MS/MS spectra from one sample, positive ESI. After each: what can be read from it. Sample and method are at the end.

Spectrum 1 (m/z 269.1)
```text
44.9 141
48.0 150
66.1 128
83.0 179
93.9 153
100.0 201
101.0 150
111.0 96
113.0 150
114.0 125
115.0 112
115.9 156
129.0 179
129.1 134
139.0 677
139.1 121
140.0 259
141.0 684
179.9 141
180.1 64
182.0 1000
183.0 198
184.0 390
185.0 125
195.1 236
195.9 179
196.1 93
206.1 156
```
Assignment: Tentatively Moclobemide, O=C(NCCN1CCOCC1)c1ccc(Cl)cc1 (C13H17ClN2O2, [M+H]+). Eluted at 176 s.

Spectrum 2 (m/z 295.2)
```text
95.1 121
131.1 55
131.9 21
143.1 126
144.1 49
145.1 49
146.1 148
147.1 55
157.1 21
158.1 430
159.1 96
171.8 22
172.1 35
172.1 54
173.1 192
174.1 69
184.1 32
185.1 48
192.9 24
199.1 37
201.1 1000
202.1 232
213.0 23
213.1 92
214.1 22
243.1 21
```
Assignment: [M+H]+ of C17H18N4O, probably alosetron, Cc1[nH]cnc1CN1CCc2c(c3ccccc3n2C)C1=O. Likely class: Indoles and derivatives. Eluted at 199 s.
Candidates for C17H18N4O [M+H]+, with the chance of each: alosetron, Cc1[nH]cnc1CN1CCc2c(c3ccccc3n2C)C1=O (0.87); Cc1cc(C)c2c(c1)cc1n2CN(Cc2nc[nH]c2C)C1=O (0.04); not listed (0.09)

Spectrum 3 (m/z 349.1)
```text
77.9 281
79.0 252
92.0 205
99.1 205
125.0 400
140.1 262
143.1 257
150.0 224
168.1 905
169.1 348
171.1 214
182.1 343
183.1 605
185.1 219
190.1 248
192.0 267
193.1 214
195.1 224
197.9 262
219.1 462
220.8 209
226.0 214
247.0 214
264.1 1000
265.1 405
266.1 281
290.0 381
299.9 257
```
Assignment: [M+H]+ of C16H20N4O3S, probably Torasemide, Cc1cccc(Nc2ccncc2S(=O)(=O)NC(=O)NC(C)C)c1. Likely class: Pyridines and derivatives. Eluted at 215 s.
Candidates for C16H20N4O3S [M+H]+, with the chance of each: Torasemide, Cc1cccc(Nc2ccncc2S(=O)(=O)NC(=O)NC(C)C)c1 (0.78); Cc1ccccc1Nc1ccncc1S(=O)(=O)NC(=O)NC(C)C (0.07); 1-[[4-(3-methylanilino)-3-pyridinyl]sulfonyl]-3-propylurea, CCCNC(=O)NS(=O)(=O)c1cnccc1Nc1cccc(C)c1 (0.07); Cc1ccc(Nc2ccncc2S(=O)(=O)NC(=O)NC(C)C)cc1 (0.04); not listed (0.04)

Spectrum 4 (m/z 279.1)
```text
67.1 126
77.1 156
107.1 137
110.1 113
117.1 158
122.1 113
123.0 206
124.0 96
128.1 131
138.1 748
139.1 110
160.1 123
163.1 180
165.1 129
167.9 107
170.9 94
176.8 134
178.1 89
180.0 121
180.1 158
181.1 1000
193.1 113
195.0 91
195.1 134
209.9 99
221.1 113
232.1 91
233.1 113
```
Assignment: Tentatively Pentoxifylline, CC(=O)CCCCn1c(=O)c2c(ncn2C)n(C)c1=O (C13H18N4O3, [M+H]+). Likely class: Imidazopyrimidines. Eluted at 193 s.
Candidates for C13H18N4O3 [M+H]+, with the chance of each: Pentoxifylline, CC(=O)CCCCn1c(=O)c2c(ncn2C)n(C)c1=O (0.58); not listed (0.42)

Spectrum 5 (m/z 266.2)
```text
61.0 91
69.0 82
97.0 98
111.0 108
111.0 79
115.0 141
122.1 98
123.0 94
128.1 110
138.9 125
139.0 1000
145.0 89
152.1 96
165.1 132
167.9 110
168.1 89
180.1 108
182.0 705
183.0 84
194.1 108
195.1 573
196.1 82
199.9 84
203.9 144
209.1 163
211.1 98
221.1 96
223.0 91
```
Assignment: Ion formula probably C17H20N3+. Eluted at 179 s.

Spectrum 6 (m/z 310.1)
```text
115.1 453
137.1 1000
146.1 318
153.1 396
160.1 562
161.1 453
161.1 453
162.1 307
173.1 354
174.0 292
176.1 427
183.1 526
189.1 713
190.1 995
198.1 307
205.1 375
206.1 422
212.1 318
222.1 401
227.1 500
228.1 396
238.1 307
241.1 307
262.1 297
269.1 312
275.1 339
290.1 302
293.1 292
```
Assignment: Ion formula probably C19H20NOS+. This scan alone may not settle the call. Eluted at 217 s.

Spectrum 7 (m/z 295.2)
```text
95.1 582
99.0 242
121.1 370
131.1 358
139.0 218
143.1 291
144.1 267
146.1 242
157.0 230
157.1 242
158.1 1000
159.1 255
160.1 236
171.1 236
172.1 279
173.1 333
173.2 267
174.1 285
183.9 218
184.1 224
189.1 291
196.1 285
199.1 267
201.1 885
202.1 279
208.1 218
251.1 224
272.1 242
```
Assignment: Tentatively alosetron, Cc1[nH]cnc1CN1CCc2c(c3ccccc3n2C)C1=O (C17H18N4O, [M+H]+). Likely class: Indoles and derivatives. Eluted at 192 s.
Candidates for C17H18N4O [M+H]+, with the chance of each: alosetron, Cc1[nH]cnc1CN1CCc2c(c3ccccc3n2C)C1=O (0.58); not listed (0.42)

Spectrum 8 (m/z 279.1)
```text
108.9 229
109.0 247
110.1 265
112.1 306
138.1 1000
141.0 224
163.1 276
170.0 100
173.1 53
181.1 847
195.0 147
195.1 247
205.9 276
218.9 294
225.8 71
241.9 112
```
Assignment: [M+H]+ of C13H18N4O3, probably Pentoxifylline, CC(=O)CCCCn1c(=O)c2c(ncn2C)n(C)c1=O. Eluted at 192 s.

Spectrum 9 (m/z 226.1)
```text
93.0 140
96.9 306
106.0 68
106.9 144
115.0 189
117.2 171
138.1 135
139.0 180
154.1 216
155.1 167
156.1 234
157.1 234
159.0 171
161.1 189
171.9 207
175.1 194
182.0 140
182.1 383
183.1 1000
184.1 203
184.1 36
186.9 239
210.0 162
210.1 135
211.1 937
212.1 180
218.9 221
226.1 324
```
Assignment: Ion formula probably C13H12N3O+. Eluted at 192 s.

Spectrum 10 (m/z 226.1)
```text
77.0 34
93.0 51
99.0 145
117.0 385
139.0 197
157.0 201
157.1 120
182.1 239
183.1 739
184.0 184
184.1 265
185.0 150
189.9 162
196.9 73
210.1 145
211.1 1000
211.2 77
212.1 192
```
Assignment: Ion formula probably C13H12N3O+. This scan alone may not settle the call. Eluted at 194 s.

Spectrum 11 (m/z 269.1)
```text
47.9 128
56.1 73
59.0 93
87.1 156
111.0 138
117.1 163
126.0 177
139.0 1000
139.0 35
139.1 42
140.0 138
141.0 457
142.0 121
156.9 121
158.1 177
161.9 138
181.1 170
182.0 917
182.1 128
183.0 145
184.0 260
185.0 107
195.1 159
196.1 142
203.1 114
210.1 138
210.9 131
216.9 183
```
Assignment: Tentatively Moclobemide, O=C(NCCN1CCOCC1)c1ccc(Cl)cc1 (C13H17ClN2O2, [M+H]+). Eluted at 175 s.

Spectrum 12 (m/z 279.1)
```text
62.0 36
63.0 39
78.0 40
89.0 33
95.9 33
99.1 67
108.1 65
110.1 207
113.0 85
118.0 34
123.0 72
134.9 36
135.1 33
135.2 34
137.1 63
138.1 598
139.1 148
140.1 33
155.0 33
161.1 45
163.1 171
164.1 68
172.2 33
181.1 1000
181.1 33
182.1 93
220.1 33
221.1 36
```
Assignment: Tentatively Pentoxifylline, CC(=O)CCCCn1c(=O)c2c(ncn2C)n(C)c1=O (C13H18N4O3, [M+H]+). Likely class: Imidazopyrimidines. This scan alone may not settle the call. Eluted at 197 s.
Candidates for C13H18N4O3 [M+H]+, with the chance of each: Pentoxifylline, CC(=O)CCCCn1c(=O)c2c(ncn2C)n(C)c1=O (0.53); not listed (0.47)

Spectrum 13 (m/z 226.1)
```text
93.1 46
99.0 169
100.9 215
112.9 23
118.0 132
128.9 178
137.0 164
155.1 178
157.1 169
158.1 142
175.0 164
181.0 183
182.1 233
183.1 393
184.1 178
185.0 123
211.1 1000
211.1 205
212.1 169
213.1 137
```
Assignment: Ion formula probably C13H12N3O+. This scan alone may not settle the call. Eluted at 191 s.

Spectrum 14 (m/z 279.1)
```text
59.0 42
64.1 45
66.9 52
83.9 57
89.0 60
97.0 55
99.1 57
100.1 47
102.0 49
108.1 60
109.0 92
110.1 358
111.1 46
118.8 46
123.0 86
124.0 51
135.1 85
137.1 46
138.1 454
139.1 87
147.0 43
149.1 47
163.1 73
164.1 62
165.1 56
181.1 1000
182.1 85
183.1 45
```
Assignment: Tentatively Pentoxifylline, CC(=O)CCCCn1c(=O)c2c(ncn2C)n(C)c1=O (C13H18N4O3, [M+H]+). Likely class: Imidazopyrimidines. This scan alone may not settle the call. Eluted at 196 s.
Candidates for C13H18N4O3 [M+H]+, with the chance of each: Pentoxifylline, CC(=O)CCCCn1c(=O)c2c(ncn2C)n(C)c1=O (0.53); not listed (0.47)

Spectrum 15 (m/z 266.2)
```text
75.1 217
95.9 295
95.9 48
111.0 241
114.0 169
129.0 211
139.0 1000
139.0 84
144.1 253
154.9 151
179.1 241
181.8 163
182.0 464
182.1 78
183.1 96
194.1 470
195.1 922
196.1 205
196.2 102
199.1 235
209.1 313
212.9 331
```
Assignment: Ion formula probably C17H20N3+. Eluted at 174 s.

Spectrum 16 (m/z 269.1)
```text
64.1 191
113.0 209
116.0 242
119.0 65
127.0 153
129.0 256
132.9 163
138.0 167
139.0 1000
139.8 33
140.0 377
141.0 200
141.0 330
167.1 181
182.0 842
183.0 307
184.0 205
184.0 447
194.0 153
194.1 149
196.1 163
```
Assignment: [M+H]+ of C13H17ClN2O2, probably Moclobemide, O=C(NCCN1CCOCC1)c1ccc(Cl)cc1. Likely class: Benzene and substituted derivatives. Eluted at 173 s.
Candidates for C13H17ClN2O2 [M+H]+, with the chance of each: Moclobemide, O=C(NCCN1CCOCC1)c1ccc(Cl)cc1 (0.71); not listed (0.29)

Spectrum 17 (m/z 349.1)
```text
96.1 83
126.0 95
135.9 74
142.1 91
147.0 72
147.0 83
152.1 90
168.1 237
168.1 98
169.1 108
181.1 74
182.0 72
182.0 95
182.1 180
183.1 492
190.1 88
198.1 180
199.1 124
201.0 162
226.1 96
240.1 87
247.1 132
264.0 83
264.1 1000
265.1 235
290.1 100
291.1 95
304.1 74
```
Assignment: [M+H]+ of C16H20N4O3S, probably Torasemide, Cc1cccc(Nc2ccncc2S(=O)(=O)NC(=O)NC(C)C)c1. Eluted at 216 s.
Candidates for C16H20N4O3S [M+H]+, with the chance of each: Torasemide, Cc1cccc(Nc2ccncc2S(=O)(=O)NC(=O)NC(C)C)c1 (0.78); 1-[[4-(3-methylanilino)-3-pyridinyl]sulfonyl]-3-propylurea, CCCNC(=O)NS(=O)(=O)c1cnccc1Nc1cccc(C)c1 (0.06); Cc1ccc(Nc2ccncc2S(=O)(=O)NC(=O)NC(C)C)cc1 (0.05); Cc1ccccc1Nc1ccncc1S(=O)(=O)NC(=O)NC(C)C (0.04); not listed (0.07)

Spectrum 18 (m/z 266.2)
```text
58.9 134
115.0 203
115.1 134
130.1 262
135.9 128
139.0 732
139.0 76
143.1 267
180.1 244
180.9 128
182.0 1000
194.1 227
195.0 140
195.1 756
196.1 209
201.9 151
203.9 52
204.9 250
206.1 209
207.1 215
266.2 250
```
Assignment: Ion formula probably C17H20N3+. Eluted at 175 s.

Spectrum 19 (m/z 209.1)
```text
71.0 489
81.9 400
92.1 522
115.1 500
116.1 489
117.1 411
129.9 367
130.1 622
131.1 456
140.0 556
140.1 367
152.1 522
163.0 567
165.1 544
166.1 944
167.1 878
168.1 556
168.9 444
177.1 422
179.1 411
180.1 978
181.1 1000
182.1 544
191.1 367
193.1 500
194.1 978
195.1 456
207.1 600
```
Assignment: Ion formula probably C14H13N2+. Eluted at 189 s.

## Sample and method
Acquired on: maXis
Study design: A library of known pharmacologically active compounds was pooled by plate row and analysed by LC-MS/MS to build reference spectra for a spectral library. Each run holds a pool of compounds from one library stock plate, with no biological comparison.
Extract: methanol
Dose: 10 µM
Run type: standard
Project: NIH Pharmacologically Active Library
